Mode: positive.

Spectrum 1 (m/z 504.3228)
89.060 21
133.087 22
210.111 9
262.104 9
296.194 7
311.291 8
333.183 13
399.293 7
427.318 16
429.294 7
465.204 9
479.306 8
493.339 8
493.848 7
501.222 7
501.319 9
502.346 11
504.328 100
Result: Mass differences fit C2H5NO2 to 429.294. Small ions: 89.060 C4H9O2+. Often a marker: 89.060 (polyethylene glycol unit); isomers are possible. RT 7.1 min.

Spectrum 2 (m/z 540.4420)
89.059 9
133.085 23
177.111 6
283.176 5 C12H27O7+
285.283 5
327.201 7 C14H31O8+
329.300 6
523.418 100 C28H59O8+
524.420 20
525.430 4
540.446 100 C28H62NO8+ (precursor)
Result: Tentatively CCCCCCCCCCCCCCOCCOCCOCCOCCOCCOCCOCCO or a related isomer (C28H58O8, [M+NH4]+). (p = 0.62). RT 7.3 min.
Ranked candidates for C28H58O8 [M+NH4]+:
62% CCCCCCCCCCCCCCOCCOCCOCCOCCOCCOCCOCCO
38% other

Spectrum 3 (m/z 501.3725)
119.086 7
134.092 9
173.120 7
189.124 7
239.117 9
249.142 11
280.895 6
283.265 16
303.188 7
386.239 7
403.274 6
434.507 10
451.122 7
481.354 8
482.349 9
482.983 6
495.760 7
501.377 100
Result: Best ion formula, uncertain: C26H54NaO7+. Another ion of the same compound would help confirm this. RT 7.4 min.

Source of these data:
Organism or sample type: Homo sapiens
Instrument: maXis
Study design: Skin swabs from healthy women were analysed by LC-MS/MS to study chemical changes on facial skin relevant to a beauty product. Samples come from several skin sites (A and B series, sites 01-03) across panelists and plates, with blanks and a reference personal care product.
Clinical group: healthy
Material: facial skin swab
Extract: ethanol-water 1:1
Method: C18 reverse phase, ESI positive, maXis
Dataset: Shiseido skin samples
Accession: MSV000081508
